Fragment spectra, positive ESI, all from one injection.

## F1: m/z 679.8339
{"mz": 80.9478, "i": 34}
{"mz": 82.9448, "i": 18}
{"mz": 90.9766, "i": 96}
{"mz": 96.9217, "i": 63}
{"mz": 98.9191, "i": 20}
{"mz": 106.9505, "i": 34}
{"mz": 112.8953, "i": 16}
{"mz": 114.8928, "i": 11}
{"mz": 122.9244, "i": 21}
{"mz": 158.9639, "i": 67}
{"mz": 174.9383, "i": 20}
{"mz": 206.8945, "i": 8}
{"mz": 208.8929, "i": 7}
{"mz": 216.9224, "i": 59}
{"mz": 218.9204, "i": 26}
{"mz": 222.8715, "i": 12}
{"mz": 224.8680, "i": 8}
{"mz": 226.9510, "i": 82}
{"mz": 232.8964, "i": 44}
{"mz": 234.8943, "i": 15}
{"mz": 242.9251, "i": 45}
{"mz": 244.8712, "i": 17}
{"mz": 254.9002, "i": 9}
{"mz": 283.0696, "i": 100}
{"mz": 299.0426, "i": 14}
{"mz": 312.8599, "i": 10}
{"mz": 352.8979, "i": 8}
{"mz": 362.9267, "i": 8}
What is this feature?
Reads as inorganic or metal-containing ion. (p = 0.65). It comes off at 34 s.

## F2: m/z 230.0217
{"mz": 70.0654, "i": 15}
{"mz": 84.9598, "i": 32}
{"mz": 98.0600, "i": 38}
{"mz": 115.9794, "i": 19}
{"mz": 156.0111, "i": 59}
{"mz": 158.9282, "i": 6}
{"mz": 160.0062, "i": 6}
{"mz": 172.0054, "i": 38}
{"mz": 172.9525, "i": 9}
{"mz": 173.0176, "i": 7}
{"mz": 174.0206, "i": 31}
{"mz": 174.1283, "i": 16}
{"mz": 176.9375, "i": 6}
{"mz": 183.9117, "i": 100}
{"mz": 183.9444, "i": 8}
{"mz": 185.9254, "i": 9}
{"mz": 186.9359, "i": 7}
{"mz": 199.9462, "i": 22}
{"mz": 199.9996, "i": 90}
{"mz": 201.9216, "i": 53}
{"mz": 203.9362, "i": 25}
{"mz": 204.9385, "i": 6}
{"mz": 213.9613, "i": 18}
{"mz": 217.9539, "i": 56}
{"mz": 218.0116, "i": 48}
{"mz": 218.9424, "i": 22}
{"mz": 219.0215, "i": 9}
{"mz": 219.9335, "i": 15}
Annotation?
Formula: undetermined. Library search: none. It comes off at 219 s.

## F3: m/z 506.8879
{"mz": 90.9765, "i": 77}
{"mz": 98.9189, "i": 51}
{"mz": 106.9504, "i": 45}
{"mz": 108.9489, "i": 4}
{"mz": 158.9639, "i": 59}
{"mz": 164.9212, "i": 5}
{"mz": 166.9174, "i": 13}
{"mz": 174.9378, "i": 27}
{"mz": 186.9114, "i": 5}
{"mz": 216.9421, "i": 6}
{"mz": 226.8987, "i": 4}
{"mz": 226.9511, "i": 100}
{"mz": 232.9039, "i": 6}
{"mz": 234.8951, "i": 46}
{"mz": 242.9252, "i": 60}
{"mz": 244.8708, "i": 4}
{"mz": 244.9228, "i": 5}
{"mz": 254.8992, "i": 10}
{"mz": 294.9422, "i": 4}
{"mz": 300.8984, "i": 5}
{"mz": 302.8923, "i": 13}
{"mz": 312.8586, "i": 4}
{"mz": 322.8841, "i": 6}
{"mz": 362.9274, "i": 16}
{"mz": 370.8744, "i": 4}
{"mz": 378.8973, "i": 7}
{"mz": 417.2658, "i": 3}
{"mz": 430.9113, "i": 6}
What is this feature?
Reads as inorganic or metal-containing ion. (p = 0.65). It comes off at 34 s.

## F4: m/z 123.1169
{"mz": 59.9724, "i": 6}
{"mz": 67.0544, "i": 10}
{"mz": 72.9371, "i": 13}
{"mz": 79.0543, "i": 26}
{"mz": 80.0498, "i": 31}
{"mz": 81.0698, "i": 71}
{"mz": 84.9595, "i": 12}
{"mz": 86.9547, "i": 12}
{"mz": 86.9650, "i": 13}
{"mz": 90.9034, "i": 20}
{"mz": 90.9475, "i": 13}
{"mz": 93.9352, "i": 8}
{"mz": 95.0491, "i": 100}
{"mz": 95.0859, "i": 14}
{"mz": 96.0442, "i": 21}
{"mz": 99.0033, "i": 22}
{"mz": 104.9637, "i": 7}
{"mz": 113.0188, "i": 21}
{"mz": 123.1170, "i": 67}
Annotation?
Tentative composition C9H15+. May be an in-source fragment. It comes off at 90 s.

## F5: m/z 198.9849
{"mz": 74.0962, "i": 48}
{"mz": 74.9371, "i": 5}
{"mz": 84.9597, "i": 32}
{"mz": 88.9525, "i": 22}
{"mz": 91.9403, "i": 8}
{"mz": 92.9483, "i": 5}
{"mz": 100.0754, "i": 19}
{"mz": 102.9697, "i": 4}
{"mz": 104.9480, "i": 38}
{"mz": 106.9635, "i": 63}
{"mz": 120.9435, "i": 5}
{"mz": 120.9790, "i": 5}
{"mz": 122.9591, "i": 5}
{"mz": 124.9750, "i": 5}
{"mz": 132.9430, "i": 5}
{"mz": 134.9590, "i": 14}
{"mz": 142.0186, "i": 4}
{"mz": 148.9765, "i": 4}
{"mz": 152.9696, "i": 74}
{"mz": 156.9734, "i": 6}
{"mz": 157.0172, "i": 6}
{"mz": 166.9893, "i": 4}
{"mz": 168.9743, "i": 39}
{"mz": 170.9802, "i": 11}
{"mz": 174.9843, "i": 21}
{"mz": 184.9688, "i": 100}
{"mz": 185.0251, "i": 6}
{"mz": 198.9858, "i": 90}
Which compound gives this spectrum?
Reads as inorganic or metal-containing ion. (p = 0.80). It comes off at 251 s.

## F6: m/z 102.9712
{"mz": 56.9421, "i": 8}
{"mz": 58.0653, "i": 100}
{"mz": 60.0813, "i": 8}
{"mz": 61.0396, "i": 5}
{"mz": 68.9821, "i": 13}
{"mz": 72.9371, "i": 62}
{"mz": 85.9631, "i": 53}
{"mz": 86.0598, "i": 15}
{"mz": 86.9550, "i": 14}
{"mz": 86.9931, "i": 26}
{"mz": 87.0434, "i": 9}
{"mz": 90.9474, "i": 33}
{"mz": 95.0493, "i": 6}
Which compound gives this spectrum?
Reads as inorganic or metal-containing ion. (p = 0.80). It comes off at 78 s.

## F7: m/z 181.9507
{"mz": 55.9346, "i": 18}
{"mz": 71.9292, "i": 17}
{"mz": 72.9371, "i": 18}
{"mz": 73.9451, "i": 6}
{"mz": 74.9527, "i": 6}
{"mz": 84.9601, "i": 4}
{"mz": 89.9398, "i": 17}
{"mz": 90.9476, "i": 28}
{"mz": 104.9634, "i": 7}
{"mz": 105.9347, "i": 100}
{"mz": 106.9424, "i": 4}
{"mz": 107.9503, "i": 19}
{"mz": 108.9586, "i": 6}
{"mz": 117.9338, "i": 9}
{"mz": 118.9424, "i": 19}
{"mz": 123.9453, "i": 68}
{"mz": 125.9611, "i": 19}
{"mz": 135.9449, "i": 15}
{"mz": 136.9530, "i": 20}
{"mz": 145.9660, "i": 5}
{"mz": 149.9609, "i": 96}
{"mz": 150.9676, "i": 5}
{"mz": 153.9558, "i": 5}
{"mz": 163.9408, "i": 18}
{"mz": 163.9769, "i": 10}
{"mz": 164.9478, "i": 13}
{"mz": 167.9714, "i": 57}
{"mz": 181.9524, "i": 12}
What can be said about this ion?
Reads as inorganic or metal-containing ion. (p = 0.80). It comes off at 16 s.

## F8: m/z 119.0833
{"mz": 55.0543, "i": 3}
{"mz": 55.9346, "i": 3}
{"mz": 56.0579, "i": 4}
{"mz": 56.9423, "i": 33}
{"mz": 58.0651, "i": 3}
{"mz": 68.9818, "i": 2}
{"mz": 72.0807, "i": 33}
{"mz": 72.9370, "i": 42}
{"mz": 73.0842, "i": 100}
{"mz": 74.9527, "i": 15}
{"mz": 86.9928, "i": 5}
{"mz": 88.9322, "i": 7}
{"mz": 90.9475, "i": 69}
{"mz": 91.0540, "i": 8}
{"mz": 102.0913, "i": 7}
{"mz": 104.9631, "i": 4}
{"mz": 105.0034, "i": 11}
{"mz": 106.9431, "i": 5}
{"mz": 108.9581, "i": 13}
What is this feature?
Formula: undetermined. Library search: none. It comes off at 58 s.

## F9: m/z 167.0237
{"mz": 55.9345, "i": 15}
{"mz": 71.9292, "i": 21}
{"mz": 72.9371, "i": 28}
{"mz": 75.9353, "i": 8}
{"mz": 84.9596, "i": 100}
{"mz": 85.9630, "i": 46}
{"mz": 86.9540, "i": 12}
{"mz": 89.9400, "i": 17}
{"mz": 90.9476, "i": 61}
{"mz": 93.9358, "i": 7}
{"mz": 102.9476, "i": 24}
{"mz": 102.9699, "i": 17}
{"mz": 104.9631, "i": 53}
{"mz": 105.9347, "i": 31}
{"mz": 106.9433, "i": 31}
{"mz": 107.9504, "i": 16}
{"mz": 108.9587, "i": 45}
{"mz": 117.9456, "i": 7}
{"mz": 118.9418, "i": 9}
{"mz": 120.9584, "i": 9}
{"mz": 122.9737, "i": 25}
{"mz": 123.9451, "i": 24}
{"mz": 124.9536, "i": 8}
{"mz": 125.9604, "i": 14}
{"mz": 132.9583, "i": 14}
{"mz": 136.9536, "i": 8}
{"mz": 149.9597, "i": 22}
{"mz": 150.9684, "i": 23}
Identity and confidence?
Reads as inorganic or metal-containing ion. (p = 0.80). It comes off at 225 s.

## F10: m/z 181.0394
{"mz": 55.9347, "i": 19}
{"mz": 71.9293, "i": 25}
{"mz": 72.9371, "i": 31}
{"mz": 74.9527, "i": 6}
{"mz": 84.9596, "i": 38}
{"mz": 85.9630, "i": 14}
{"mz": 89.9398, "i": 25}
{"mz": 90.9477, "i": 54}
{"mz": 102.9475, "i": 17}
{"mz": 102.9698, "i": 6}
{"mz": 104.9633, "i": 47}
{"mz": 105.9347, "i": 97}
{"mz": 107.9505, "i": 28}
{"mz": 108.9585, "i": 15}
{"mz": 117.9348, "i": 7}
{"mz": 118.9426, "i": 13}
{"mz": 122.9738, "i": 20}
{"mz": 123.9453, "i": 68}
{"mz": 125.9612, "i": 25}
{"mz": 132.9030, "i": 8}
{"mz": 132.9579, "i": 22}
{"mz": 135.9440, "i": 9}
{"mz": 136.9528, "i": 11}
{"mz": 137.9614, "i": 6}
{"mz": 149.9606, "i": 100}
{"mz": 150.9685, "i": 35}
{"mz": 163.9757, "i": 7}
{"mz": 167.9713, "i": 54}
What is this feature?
Reads as inorganic or metal-containing ion. (p = 0.80). It comes off at 255 s.

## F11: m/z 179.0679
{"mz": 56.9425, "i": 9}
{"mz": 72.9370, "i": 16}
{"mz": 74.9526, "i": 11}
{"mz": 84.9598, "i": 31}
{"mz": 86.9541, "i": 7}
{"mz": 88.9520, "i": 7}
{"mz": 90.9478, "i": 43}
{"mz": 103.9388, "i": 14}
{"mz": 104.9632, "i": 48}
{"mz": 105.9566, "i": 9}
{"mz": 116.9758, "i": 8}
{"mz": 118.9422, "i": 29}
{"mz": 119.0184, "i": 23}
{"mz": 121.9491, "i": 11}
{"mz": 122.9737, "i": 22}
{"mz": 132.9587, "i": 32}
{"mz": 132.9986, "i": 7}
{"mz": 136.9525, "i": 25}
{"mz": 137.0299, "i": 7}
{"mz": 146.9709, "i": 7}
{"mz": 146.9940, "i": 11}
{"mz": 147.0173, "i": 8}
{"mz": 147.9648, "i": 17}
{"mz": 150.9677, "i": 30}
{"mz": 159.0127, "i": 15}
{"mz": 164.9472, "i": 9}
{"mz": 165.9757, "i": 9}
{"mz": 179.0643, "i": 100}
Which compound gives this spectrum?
Formula: undetermined. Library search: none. It comes off at 262 s.

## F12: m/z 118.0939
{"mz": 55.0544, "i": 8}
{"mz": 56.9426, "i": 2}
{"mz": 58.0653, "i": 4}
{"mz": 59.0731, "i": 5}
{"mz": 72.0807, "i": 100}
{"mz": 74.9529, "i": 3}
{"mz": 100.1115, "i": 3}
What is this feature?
Formula: undetermined. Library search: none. It comes off at 58 s.

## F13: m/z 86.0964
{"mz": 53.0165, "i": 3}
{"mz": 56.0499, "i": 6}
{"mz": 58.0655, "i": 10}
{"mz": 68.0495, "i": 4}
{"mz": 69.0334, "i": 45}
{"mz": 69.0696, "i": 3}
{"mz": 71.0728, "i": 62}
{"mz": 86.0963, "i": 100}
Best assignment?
Tentative composition C5H12N+. May be an in-source fragment. (p = 0.67). It comes off at 41 s.
Peaks:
86.0963: C5H12N+ (precursor)
69.0696: C5H9+ loss of NH3
58.0655: C3H8N+ loss of C2H4
56.0499: C3H6N+ loss of C2H6

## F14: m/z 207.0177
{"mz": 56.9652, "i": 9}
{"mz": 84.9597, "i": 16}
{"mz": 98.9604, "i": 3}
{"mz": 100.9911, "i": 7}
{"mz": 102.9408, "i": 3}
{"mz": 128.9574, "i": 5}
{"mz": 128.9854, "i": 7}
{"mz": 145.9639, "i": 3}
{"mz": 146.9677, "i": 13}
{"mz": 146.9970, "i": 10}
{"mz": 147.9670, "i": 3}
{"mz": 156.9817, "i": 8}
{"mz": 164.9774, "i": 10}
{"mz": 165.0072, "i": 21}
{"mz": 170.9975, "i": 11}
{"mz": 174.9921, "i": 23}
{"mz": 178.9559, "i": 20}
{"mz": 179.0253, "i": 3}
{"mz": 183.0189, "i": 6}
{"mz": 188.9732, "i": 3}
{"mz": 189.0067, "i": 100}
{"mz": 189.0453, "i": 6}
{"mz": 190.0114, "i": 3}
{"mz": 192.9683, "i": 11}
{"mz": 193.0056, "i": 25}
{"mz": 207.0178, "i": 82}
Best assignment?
Reads as metal adduct ion. (p = 0.66). It comes off at 233 s.

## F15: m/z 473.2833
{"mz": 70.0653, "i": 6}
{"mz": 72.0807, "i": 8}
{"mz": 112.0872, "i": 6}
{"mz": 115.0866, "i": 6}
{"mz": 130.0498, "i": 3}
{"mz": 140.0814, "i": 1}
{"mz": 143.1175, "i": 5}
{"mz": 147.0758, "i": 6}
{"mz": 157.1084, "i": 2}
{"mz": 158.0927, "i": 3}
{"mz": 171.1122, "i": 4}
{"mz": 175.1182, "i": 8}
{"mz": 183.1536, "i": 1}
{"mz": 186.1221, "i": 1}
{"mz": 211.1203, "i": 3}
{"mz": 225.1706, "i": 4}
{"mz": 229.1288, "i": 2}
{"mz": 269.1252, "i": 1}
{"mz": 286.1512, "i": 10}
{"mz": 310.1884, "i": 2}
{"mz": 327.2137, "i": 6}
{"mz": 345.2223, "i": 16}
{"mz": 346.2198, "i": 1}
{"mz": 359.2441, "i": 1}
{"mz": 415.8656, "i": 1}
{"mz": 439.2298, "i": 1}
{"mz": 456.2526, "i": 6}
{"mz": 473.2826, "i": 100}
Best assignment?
C19H37N8O6+; most likely C19H36N8O6 as [M+H]+. No structure assigned. Likely class: Polypeptides. (p = 0.99). It comes off at 128 s.
Peaks:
473.2826: C19H37N8O6+ (precursor)
346.2198: C13H28N7O4+ loss of C6H9NO2
327.2137: C14H27N6O3+ loss of C5H10N2O3
286.1512: C11H20N5O4+ loss of C8H17N3O2
229.1288: C9H17N4O3+
225.1706: C11H21N4O+
211.1203: C11H17NO3+•
175.1182: C6H15N4O2+
171.1122: C8H15N2O2+
158.0927: C6H12N3O2+
157.1084: C6H13N4O+
147.0758: C5H11N2O3+
143.1175: C7H15N2O+
140.0814: C6H10N3O+
130.0498: C5H8NO3+
115.0866: C5H11N2O+
112.0872: C5H10N3+
72.0807: C4H10N+
70.0653: C4H8N+
Candidates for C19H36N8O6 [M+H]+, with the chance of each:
CC(NC(=O)C(N)C(C)C)C(=O)NC(CCCNC(=N)N)C(=O)NC(CCC(N)=O)C(=O)O (in silico) (0.11)
none of these (0.89)

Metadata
Organism listed for the study: Mus musculus
Instrument: Q Exactive HF
Dataset: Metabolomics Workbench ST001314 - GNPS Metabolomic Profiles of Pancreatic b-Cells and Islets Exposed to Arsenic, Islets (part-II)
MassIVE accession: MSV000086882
